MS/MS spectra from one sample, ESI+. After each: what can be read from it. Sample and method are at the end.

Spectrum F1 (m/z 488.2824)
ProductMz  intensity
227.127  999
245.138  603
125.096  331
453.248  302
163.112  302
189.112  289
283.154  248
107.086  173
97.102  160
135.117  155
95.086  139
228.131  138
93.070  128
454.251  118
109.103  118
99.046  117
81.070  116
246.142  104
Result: Fragments with one fitting formula: 163.112 C11H15O+, 135.117 C10H15+, 107.086 C8H11+, 97.102 C7H13+, 95.086 C7H11+, 93.070 C7H9+, 81.070 C6H9+. Retention 4.4 min.

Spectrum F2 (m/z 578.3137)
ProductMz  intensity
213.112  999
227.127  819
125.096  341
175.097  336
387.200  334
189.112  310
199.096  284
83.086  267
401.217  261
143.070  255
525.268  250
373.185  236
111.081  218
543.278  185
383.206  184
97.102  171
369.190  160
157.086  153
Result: Best ion formula, uncertain: C27H48NO12+. Retention 4.4 min.
Fragment ions: m/z 83.086 C6H11+; m/z 97.102 C7H13+; m/z 111.081 C7H11O+; m/z 143.070 C7H11O3+; m/z 157.086 C8H13O3+; m/z 175.097 C8H15O4+; m/z 189.112 C9H17O4+; m/z 199.096 C10H15O4+; m/z 213.112 C11H17O4+; m/z 227.127 C12H19O4+; m/z 369.190 C19H29O7+; m/z 373.185 C18H29O8+; m/z 383.206 C20H31O7+ loss of C7H17NO5; m/z 387.200 C19H31O8+ loss of C8H17NO4; m/z 401.217 C20H33O8+ loss of C7H15NO4; m/z 525.268 C27H41O10+ loss of 2 H2O + NH3

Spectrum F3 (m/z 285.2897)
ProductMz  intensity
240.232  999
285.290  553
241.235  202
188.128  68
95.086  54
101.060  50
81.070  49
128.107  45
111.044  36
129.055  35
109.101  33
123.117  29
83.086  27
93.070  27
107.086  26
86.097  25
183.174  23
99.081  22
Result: [M+H]+ of C17H36N2O; a weak lead is N-[3-(Dimethylamino)propyl]dodecanamide, CCCCCCCCCCCC(=O)NCCCN(C)C or something close to it. Retention 4.4 min.
Possible structures for C17H36N2O [M+H]+ (probability): 0.62 N-[3-(Dimethylamino)propyl]dodecanamide, CCCCCCCCCCCC(=O)NCCCN(C)C; 0.38 none of these
Fragment ions: m/z 81.070 C6H9+; m/z 95.086 C7H11+ loss of C10H26N2O; m/z 128.107 C7H14NO+ loss of C10H23N; m/z 240.232 C15H30NO+ loss of C2H7N; m/z 285.290 C17H37N2O+ (precursor)

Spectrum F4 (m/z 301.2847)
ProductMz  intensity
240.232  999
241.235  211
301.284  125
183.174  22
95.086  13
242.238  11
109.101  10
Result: Likely lauramidopropyl dimethylamine oxide, CCCCCCCCCCCC(=O)NCCC[N+](C)(C)[O-] or a close isomer (C17H36N2O2, [M+H]+). Likely class: Fatty Acyls. Retention 4.4 min.
Possible structures for C17H36N2O2 [M+H]+ (probability): 0.76 lauramidopropyl dimethylamine oxide, CCCCCCCCCCCC(=O)NCCC[N+](C)(C)[O-]; 0.24 none of these
Fragment ions: m/z 240.232 C15H30NO+ loss of C2H7NO; m/z 301.284 C17H37N2O2+ (precursor)

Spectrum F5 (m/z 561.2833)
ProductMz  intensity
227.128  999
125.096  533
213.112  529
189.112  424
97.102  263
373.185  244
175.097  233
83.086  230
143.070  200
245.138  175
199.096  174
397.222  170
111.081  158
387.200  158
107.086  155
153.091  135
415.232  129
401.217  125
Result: Best ion formula, uncertain: C27H41N6O5S+. This spectrum alone may not be enough to confirm it. Retention 4.4 min.
Fragment ions: m/z 83.086 C6H11+; m/z 97.102 C7H13+; m/z 107.086 C8H11+; m/z 111.081 C7H11O+; m/z 143.070 C7H11O3+; m/z 175.097 C8H15O4+; m/z 189.112 C9H17O4+; m/z 199.096 C10H15O4+; m/z 213.112 C11H17O4+; m/z 227.128 C12H19O4+; m/z 245.138 C12H21O5+; m/z 387.200 C23H31O3S+ loss of C4H10N6O2; m/z 397.222 C14H33N6O5S+ loss of C13H8

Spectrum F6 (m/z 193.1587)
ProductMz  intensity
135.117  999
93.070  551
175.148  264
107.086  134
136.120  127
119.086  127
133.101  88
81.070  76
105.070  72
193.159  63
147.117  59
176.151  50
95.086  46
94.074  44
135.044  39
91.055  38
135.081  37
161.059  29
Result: C13H21O+; most likely C13H20O as [M+H]+. No structure assigned. Retention 4.4 min.
Possible structures for C13H20O [M+H]+ (probability): 0.10 Ionone, CC(=O)C=CC1C(C)=CCCC1(C)C; 0.05 1-(3-methyl-6-prop-1-en-2-ylcyclohex-2-en-1-yl)propan-2-one, C=C(C)C1CCC(C)=CC1CC(C)=O; 0.04 pseudoionone, CC(=O)C=CC=C(C)CCC=C(C)C; 0.81 none of these
Fragment ions: m/z 81.070 C6H9+ loss of C7H12O; m/z 93.070 C7H9+ loss of C6H12O; m/z 95.086 C7H11+ loss of C6H10O; m/z 105.070 C8H9+ loss of C5H12O; m/z 107.086 C8H11+ loss of C5H10O; m/z 119.086 C9H11+ loss of C4H10O; m/z 133.101 C10H13+ loss of C3H8O; m/z 135.117 C10H15+ loss of C3H6O; m/z 147.117 C11H15+ loss of C2H6O; m/z 175.148 C13H19+ loss of H2O; m/z 193.159 C13H21O+ (precursor)

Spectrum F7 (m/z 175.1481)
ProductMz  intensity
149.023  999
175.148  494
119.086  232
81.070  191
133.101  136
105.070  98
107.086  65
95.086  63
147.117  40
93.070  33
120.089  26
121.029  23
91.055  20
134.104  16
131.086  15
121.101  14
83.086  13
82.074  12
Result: Ion formula C13H19+; adduct and structure open. Another ion of the same compound would help confirm this. Retention 4.4 min.

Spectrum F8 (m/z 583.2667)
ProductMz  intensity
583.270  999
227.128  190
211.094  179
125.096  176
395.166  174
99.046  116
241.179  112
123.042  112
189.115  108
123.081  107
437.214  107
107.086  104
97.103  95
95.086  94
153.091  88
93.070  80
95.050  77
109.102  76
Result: Fragments with one fitting formula: 153.091 C9H13O2+, 109.102 C8H13+, 107.086 C8H11+, 95.086 C7H11+, 95.050 C6H7O+, 93.070 C7H9+. Retention 4.5 min.

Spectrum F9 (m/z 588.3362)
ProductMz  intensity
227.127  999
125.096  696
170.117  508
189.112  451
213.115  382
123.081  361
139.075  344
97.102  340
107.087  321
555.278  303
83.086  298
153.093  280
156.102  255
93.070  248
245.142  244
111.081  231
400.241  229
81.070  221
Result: Best ion formula, uncertain: C29H50NO11+. Another ion of the same compound would help confirm this. Retention 4.5 min.
Fragment ions: m/z 81.070 C6H9+; m/z 83.086 C6H11+; m/z 93.070 C7H9+; m/z 97.102 C7H13+; m/z 111.081 C7H11O+; m/z 139.075 C8H11O2+; m/z 156.102 C8H14NO2+; m/z 170.117 C9H16NO2+; m/z 189.112 C9H17O4+; m/z 213.115 C14H15NO+•; m/z 227.127 C12H19O4+; m/z 245.142 C15H19NO2+•

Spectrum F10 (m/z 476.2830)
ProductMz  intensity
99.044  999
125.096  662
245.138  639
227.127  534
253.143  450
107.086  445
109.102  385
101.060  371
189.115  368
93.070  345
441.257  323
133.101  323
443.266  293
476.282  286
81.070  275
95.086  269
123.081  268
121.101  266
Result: Best ion formula, uncertain: C23H42NO9+. This scan alone may not settle the call. Retention 4.5 min.
Fragment ions: m/z 81.070 C6H9+; m/z 93.070 C7H9+; m/z 95.086 C7H11+; m/z 99.044 C5H7O2+; m/z 101.060 C5H9O2+; m/z 107.086 C8H11+; m/z 109.102 C8H13+; m/z 121.101 C9H13+; m/z 133.101 C10H13+; m/z 189.115 C12H15NO+•; m/z 227.127 C12H19O4+; m/z 245.138 C12H21O5+; m/z 253.143 C14H21O4+; m/z 476.282 C23H42NO9+ (precursor)

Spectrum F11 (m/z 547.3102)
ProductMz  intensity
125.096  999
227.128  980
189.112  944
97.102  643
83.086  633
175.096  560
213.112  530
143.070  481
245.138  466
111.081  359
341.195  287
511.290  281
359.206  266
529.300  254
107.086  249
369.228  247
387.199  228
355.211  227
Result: Best ion formula, uncertain: C27H47O11+. Retention 4.5 min.
Fragment ions: m/z 83.086 C6H11+; m/z 97.102 C7H13+; m/z 107.086 C8H11+; m/z 111.081 C7H11O+; m/z 143.070 C7H11O3+; m/z 175.096 C8H15O4+; m/z 189.112 C9H17O4+; m/z 213.112 C11H17O4+; m/z 227.128 C12H19O4+; m/z 245.138 C12H21O5+; m/z 341.195 C18H29O6+; m/z 355.211 C19H31O6+ loss of C8H16O5; m/z 359.206 C18H31O7+ loss of C9H16O4; m/z 369.228 C20H33O6+ loss of C7H14O5; m/z 511.290 C27H43O9+ loss of 2 H2O; m/z 529.300 C27H45O10+ loss of H2O

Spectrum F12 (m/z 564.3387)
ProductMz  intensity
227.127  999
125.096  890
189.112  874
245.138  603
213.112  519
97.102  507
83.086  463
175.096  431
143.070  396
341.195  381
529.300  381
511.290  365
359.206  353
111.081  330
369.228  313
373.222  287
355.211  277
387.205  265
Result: Best ion formula, uncertain: C27H50NO11+. Retention 4.5 min.
Fragment ions: m/z 83.086 C6H11+; m/z 97.102 C7H13+; m/z 111.081 C7H11O+; m/z 143.070 C7H11O3+; m/z 175.096 C8H15O4+; m/z 189.112 C9H17O4+; m/z 213.112 C11H17O4+; m/z 227.127 C12H19O4+; m/z 245.138 C12H21O5+; m/z 341.195 C18H29O6+; m/z 355.211 C19H31O6+; m/z 359.206 C18H31O7+; m/z 369.228 C20H33O6+ loss of C7H17NO5; m/z 373.222 C19H33O7+ loss of C8H17NO4; m/z 511.290 C27H43O9+ loss of 2 H2O + NH3; m/z 529.300 C27H45O10+ loss of H2O + NH3

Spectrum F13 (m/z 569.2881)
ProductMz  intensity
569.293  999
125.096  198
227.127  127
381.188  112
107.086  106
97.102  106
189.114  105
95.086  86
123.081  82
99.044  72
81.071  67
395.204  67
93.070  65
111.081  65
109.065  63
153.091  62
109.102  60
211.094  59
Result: Fragments with one fitting formula: 111.081 C7H11O+, 109.102 C8H13+, 109.065 C7H9O+, 107.086 C8H11+, 99.044 C5H7O2+, 97.102 C7H13+, 95.086 C7H11+, 93.070 C7H9+, 81.071 C6H9+. Retention 4.5 min.

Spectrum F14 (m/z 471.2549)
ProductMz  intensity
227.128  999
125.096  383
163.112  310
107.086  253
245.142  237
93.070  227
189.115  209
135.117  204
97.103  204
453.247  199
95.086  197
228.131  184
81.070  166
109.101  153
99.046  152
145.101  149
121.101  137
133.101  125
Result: Fragments with one fitting formula: 163.112 C11H15O+, 145.101 C11H13+, 135.117 C10H15+, 133.101 C10H13+, 121.101 C9H13+, 109.101 C8H13+, 107.086 C8H11+, 95.086 C7H11+, 93.070 C7H9+, 81.070 C6H9+. Retention 4.5 min.

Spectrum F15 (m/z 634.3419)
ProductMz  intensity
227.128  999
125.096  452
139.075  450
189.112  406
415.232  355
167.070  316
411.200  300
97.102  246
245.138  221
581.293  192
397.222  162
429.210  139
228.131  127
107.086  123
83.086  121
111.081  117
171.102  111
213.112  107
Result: Best ion formula, uncertain: C30H52NO13+. Retention 4.5 min.
Fragment ions: m/z 83.086 C6H11+; m/z 97.102 C7H13+; m/z 107.086 C8H11+; m/z 111.081 C7H11O+; m/z 139.075 C8H11O2+; m/z 167.070 C9H11O3+; m/z 171.102 C9H15O3+; m/z 189.112 C9H17O4+; m/z 213.112 C11H17O4+; m/z 227.128 C12H19O4+; m/z 245.138 C12H21O5+; m/z 397.222 C21H33O7+; m/z 415.232 C21H35O8+

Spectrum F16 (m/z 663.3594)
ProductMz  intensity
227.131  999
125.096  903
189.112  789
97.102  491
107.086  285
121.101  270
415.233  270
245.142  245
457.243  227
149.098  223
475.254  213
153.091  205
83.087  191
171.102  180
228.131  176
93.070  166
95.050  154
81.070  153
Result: C32H55O14+; most likely C32H54O14 as [M+H]+. No structure assigned. Retention 4.5 min.
Fragment ions: m/z 81.070 C6H9+; m/z 93.070 C7H9+; m/z 95.050 C6H7O+; m/z 97.102 C7H13+; m/z 107.086 C8H11+; m/z 121.101 C9H13+; m/z 153.091 C9H13O2+; m/z 171.102 C9H15O3+; m/z 189.112 C9H17O4+; m/z 415.233 C21H35O8+; m/z 457.243 C23H37O9+; m/z 475.254 C23H39O10+ loss of C9H16O4

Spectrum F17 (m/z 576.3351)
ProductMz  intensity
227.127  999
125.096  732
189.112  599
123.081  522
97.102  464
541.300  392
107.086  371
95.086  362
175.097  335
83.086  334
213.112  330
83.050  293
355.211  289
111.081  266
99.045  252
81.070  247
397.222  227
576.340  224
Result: Neutral losses: H2O + NH3 to 541.300. Fragments with one fitting formula: 111.081 C7H11O+, 107.086 C8H11+, 99.045 C5H7O2+, 97.102 C7H13+, 95.086 C7H11+, 83.086 C6H11+, 83.050 C5H7O+, 81.070 C6H9+. Tentative formulas, best first: C32H50NO6S+ 0.21. Retention 4.5 min.

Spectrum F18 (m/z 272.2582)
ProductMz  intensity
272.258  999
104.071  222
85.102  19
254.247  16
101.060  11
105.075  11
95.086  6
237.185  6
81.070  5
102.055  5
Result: Likely 2-(Dodecyldimethylammonio)acetate, CCCCCCCCCCCC[N+](C)(C)CC(=O)[O-] or a close isomer (C16H33NO2, [M+H]+). Retention 4.5 min.
Possible structures for C16H33NO2 [M+H]+ (probability): 0.78 2-(Dodecyldimethylammonio)acetate, CCCCCCCCCCCC[N+](C)(C)CC(=O)[O-]; 0.22 none of these
Fragment ions: m/z 85.102 C6H13+ loss of C10H21NO2; m/z 101.060 C5H9O2+ loss of C11H25N; m/z 104.071 C4H10NO2+ loss of C12H24; m/z 254.247 C16H32NO+ loss of H2O; m/z 272.258 C16H34NO2+ (precursor)

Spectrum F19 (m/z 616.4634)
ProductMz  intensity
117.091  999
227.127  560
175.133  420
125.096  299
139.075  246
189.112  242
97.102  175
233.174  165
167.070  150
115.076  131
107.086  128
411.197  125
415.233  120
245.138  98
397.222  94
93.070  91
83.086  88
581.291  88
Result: Likely PPG (10), CC(O)COC(C)COC(C)COC(C)COC(C)COC(C)COC(C)COC(C)COC(C)COC(C)CO or a close isomer (C30H62O11, [M+NH4]+). This scan alone may not settle the call. Retention 4.5 min.
Possible structures for C30H62O11 [M+NH4]+ (probability): 0.38 PPG (10), CC(O)COC(C)COC(C)COC(C)COC(C)COC(C)COC(C)COC(C)COC(C)COC(C)CO; 0.04 CC(O)COC(C)COC(C)COC(C)COC(C)COCC(C)OCC(C)OCC(C)OCC(C)OCC(C)O; 0.58 none of these
Fragment ions: m/z 83.086 C6H11+; m/z 93.070 C7H9+; m/z 97.102 C7H13+; m/z 107.086 C8H11+; m/z 115.076 C6H11O2+; m/z 117.091 C6H13O2+; m/z 139.075 C8H11O2+; m/z 167.070 C9H11O3+; m/z 175.133 C9H19O3+; m/z 189.112 C9H17O4+; m/z 227.127 C12H19O4+; m/z 233.174 C12H25O4+; m/z 245.138 C12H21O5+

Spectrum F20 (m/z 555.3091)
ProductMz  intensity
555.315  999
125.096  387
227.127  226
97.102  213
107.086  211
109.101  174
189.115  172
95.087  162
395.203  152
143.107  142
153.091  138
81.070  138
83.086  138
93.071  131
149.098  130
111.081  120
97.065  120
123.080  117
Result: Fragments with one fitting formula: 143.107 C8H15O2+, 111.081 C7H11O+, 109.101 C8H13+, 107.086 C8H11+, 97.102 C7H13+, 97.065 C6H9O+, 83.086 C6H11+, 81.070 C6H9+. Retention 4.5 min.

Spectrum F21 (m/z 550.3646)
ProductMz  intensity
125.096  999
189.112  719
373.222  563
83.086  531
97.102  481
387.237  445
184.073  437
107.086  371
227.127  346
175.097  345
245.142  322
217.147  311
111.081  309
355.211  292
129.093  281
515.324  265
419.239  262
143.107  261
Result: Fragments with one fitting formula: 143.107 C8H15O2+, 111.081 C7H11O+, 107.086 C8H11+, 97.102 C7H13+, 83.086 C6H11+. Retention 4.5 min.

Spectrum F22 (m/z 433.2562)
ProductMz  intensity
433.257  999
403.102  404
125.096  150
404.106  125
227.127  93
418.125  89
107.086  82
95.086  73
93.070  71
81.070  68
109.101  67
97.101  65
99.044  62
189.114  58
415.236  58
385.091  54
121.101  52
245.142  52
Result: C23H38NaO6+; most likely C23H38O6 as [M+Na]+. No structure assigned. Another ion of the same compound would help confirm this. Retention 4.6 min.
Fragment ions: m/z 81.070 C6H9+; m/z 93.070 C7H9+; m/z 95.086 C7H11+; m/z 97.101 C7H13+; m/z 99.044 C5H7O2+; m/z 107.086 C8H11+; m/z 109.101 C8H13+; m/z 121.101 C9H13+; m/z 227.127 C12H19O4+; m/z 433.257 C23H38NaO6+ (precursor)

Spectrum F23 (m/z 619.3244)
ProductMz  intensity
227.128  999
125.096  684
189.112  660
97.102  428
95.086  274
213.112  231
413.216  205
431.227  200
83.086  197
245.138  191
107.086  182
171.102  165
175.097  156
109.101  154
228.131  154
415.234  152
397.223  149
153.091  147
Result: Fragments with one fitting formula: 171.102 C9H15O3+, 109.101 C8H13+, 107.086 C8H11+, 97.102 C7H13+, 95.086 C7H11+, 83.086 C6H11+. Retention 4.6 min.

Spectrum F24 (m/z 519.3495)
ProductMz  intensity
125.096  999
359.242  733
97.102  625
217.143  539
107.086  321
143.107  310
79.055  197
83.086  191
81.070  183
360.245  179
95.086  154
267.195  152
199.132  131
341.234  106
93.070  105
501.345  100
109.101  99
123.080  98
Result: Best ion formula, uncertain: C27H51O9+. Retention 4.6 min.
Fragment ions: m/z 79.055 C6H7+; m/z 81.070 C6H9+; m/z 83.086 C6H11+; m/z 93.070 C7H9+; m/z 95.086 C7H11+; m/z 97.102 C7H13+; m/z 107.086 C8H11+; m/z 109.101 C8H13+; m/z 143.107 C8H15O2+; m/z 199.132 C11H19O3+; m/z 217.143 C11H21O4+; m/z 267.195 C16H27O3+; m/z 341.234 C19H33O5+ loss of C8H18O4; m/z 359.242 C19H35O6+ loss of C8H16O3

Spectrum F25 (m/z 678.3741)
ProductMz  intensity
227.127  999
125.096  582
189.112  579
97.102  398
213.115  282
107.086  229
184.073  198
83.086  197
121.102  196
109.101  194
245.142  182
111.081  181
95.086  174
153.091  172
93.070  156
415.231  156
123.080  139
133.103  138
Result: Fragments with one fitting formula: 121.102 C9H13+, 111.081 C7H11O+, 109.101 C8H13+, 107.086 C8H11+, 97.102 C7H13+, 95.086 C7H11+, 93.070 C7H9+, 83.086 C6H11+. Retention 4.6 min.

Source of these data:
Listed for the study as a whole: Homo sapiens, environmental samples
Acquired on: Orbitrap (Q-Exactive)
Study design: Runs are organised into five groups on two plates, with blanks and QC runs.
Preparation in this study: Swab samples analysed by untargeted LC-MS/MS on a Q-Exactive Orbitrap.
Sample metadata: material: swab
